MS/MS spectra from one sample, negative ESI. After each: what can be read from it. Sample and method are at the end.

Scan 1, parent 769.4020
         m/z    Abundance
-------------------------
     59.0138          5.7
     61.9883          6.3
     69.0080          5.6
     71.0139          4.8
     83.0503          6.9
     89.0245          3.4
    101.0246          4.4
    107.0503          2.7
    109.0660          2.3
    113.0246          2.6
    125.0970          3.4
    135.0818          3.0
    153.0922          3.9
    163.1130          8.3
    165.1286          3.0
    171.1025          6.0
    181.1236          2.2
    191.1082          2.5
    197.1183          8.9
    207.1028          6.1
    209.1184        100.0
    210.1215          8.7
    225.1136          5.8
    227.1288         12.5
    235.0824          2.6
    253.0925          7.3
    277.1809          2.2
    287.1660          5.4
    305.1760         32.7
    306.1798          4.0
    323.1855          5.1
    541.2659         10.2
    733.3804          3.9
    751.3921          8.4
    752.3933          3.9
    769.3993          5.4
Low-mass fragments fit 171.1025 C9H15O3-, 163.1130 C11H15O-, 83.0503 C5H7O-, 59.0138 C2H3O2-. Collision energy 27.5.

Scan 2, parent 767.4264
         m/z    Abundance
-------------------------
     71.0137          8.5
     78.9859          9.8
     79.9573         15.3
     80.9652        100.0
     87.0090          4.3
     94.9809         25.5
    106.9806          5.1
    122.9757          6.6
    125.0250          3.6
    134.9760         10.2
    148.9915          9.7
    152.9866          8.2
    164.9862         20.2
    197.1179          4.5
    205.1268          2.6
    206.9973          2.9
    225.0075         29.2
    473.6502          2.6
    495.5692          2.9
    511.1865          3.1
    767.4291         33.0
A weak lead: SQDG 28:1;O2, C37H68O14S, [M-H]-. (p = 0.78). Collision energy 27.5.
Fragment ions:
71.0137 C3H3O2-
78.9859 CH3O2S-
80.9652 HO3S-
87.0090 C3H3O3-
94.9809 CH3O3S-
106.9806 C2H3O3S-
122.9757 C2H3O4S-
134.9760 C3H3O4S-
148.9915 C4H5O4S-
152.9866 C3H5O5S-
164.9862 C4H5O5S-
197.1179 C11H17O3-
225.0075 C6H9O7S-
767.4291 precursor

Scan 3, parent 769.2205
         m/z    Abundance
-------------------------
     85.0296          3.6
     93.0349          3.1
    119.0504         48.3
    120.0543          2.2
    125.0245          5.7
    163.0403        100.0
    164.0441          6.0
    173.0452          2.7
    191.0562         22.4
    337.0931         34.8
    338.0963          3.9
Ion C34H41O20-, likely [M-H]- of C34H42O20; structure open. (p = 0.72). Collision energy 27.5.
Fragment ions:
119.0504 C8H7O-
125.0245 C6H5O3-
163.0403 C9H7O3-
191.0562 C7H11O6-
337.0931 C16H17O8-

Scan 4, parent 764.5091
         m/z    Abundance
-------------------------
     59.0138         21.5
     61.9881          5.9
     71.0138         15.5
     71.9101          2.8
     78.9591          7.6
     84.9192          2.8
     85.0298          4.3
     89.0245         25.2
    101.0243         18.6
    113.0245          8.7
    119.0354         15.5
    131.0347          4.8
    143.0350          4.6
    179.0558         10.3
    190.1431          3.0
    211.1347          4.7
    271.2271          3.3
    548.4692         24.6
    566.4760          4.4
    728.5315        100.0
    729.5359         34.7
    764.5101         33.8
Low-mass fragments fit 119.0354 C4H7O4-, 113.0245 C5H5O3-, 101.0243 C4H5O3-, 89.0245 C3H5O3-, 71.0138 C3H3O2-, 59.0138 C2H3O2-. Collision energy 27.5.

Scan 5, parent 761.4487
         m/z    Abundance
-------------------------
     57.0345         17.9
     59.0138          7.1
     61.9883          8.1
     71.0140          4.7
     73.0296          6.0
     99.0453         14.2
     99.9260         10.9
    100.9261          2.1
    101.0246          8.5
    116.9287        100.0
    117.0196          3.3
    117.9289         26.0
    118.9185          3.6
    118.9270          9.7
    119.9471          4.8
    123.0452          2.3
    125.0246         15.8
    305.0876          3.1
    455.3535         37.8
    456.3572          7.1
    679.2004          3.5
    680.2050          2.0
Best ion formula, uncertain: C42H65O12-. Some main peaks are unassigned, so the spectrum may be mixed. Collision energy 27.5.

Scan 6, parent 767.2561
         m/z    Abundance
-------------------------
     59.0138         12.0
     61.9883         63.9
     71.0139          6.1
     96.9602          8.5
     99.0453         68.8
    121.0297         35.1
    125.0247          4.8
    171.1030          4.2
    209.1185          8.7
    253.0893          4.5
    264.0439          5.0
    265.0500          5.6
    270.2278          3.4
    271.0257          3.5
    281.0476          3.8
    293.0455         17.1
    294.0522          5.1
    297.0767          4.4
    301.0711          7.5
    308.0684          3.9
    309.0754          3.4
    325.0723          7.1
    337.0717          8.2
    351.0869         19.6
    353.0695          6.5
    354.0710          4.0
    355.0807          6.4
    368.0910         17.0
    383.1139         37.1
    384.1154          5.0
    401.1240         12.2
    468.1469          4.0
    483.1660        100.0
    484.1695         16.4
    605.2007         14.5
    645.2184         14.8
Best ion formula, uncertain: C39H43O16-. (p = 0.63). Collision energy 27.5.
Fragment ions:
59.0138 C2H3O2-
71.0139 C3H3O2-
99.0453 C5H7O2-
121.0297 C7H5O2-
125.0247 C6H5O3-
171.1030 C9H15O3-
209.1185 C12H17O3-
293.0455 C17H9O5-
297.0767 C17H13O5-
325.0723 C18H13O6-
337.0717 C19H13O6-
368.0910 C20H16O7-•
383.1139 C21H19O7-
401.1240 C21H21O8-
483.1660 C26H27O9-
645.2184 C32H37O14-

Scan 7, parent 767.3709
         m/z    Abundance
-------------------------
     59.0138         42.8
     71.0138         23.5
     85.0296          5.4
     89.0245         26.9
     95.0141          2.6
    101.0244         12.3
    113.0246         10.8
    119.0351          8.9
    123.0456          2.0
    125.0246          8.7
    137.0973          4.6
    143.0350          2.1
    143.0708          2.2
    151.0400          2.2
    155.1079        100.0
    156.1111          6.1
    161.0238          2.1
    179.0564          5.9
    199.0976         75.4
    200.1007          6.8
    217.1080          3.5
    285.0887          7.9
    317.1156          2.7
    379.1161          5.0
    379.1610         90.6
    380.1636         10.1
Best ion formula, uncertain: C35H59O18-. (p = 0.52). Collision energy 27.5.
Fragment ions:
59.0138 C2H3O2-
71.0138 C3H3O2-
85.0296 C4H5O2-
89.0245 C3H5O3-
101.0244 C4H5O3-
113.0246 C5H5O3-
119.0351 C4H7O4-
125.0246 C6H5O3-
137.0973 C9H13O-
155.1079 C9H15O2-
179.0564 C6H11O6-
199.0976 C10H15O4-
379.1610 C16H27O10-

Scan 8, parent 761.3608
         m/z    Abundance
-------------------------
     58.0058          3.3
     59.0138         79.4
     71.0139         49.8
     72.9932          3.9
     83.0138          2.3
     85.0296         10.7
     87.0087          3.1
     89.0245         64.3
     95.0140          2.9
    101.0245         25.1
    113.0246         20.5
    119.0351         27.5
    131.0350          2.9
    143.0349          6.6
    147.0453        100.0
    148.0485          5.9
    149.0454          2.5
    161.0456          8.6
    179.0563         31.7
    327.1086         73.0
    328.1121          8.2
Best ion formula, uncertain: C36H57O17-. (p = 0.84). Collision energy 27.5.
Fragment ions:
59.0138 C2H3O2-
71.0139 C3H3O2-
85.0296 C4H5O2-
89.0245 C3H5O3-
101.0245 C4H5O3-
113.0246 C5H5O3-
119.0351 C4H7O4-
143.0349 C6H7O4-
147.0453 C9H7O2-
161.0456 C6H9O5-
179.0563 C6H11O6-
327.1086 C15H19O8-

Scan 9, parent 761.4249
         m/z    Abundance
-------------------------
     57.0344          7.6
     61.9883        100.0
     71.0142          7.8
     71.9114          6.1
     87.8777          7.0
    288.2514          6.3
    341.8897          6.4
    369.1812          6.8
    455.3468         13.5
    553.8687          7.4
Low-mass fragments fit 71.0142 C3H3O2-, 57.0344 C3H5O-. Collision energy 27.5.

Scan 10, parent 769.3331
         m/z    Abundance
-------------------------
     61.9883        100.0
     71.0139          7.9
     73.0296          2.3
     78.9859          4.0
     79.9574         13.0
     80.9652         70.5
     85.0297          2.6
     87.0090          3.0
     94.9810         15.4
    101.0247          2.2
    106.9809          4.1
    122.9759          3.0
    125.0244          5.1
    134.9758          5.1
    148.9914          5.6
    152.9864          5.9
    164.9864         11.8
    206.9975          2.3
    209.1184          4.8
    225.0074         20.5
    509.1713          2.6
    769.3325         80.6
Low-mass fragments fit 125.0244 C6H5O3-, 71.0139 C3H3O2-. Collision energy 27.5.

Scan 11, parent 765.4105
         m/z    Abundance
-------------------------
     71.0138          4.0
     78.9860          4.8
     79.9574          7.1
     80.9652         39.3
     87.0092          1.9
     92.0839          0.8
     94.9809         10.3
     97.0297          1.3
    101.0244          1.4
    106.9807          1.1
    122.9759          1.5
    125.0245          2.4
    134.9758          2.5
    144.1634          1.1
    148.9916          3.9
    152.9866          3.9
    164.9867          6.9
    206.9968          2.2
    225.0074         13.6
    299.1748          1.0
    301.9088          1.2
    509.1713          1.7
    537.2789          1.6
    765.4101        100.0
Best ion formula, uncertain: C37H65O14S-. (p = 0.50). Collision energy 27.5.
Fragment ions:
71.0138 C3H3O2-
78.9860 CH3O2S-
80.9652 HO3S-
87.0092 C3H3O3-
94.9809 CH3O3S-
125.0245 C6H5O3-
134.9758 C3H3O4S-
148.9916 C4H5O4S-
152.9866 C3H5O5S-
164.9867 C4H5O5S-
206.9968 C6H7O6S-
225.0074 C6H9O7S-
509.1713 C21H33O12S-
765.4101 precursor

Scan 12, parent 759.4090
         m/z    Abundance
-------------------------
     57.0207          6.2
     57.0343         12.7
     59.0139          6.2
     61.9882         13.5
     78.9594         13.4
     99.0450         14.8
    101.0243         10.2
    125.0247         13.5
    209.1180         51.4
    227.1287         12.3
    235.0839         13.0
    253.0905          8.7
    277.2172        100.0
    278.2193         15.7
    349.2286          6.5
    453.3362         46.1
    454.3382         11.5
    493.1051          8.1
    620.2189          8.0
Low-mass fragments fit 125.0247 C6H5O3-, 101.0243 C4H5O3-, 99.0450 C5H7O2-, 59.0139 C2H3O2-, 57.0343 C3H5O-. Collision energy 27.5.

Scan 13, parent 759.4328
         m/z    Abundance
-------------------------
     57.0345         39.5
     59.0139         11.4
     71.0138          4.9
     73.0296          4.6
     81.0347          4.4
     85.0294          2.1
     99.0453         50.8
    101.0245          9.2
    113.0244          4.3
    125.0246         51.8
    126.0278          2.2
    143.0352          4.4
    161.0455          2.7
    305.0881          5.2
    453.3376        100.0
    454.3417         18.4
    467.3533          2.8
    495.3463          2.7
Best ion formula, uncertain: C42H63O12-. (p = 0.86). Collision energy 27.5.
Fragment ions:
57.0345 C3H5O-
59.0139 C2H3O2-
71.0138 C3H3O2-
73.0296 C3H5O2-
81.0347 C5H5O-
99.0453 C5H7O2-
101.0245 C4H5O3-
113.0244 C5H5O3-
125.0246 C6H5O3-
143.0352 C6H7O4-
305.0881 C12H17O9-
453.3376 C30H45O3-

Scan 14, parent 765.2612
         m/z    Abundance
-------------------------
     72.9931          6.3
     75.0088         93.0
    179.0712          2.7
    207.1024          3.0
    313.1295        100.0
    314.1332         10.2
Low-mass fragments fit 75.0088 C2H3O3-, 72.9931 C2HO3-. Collision energy 27.5.

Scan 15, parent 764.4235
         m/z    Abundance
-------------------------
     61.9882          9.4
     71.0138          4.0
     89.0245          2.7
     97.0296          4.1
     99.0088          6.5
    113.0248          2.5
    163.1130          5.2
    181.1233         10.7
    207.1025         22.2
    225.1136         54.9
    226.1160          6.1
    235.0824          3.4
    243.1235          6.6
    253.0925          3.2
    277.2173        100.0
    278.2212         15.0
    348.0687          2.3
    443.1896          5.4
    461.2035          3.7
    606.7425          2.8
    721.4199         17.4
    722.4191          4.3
Losses from the precursor: HNCO to 721.4199. Low-mass fragments fit 163.1130 C11H15O-, 99.0088 C4H3O3-. Collision energy 27.5.

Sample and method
Species named by the depositors: Schisandra chinensis
Mass spectrometer: Q Exactive
Project: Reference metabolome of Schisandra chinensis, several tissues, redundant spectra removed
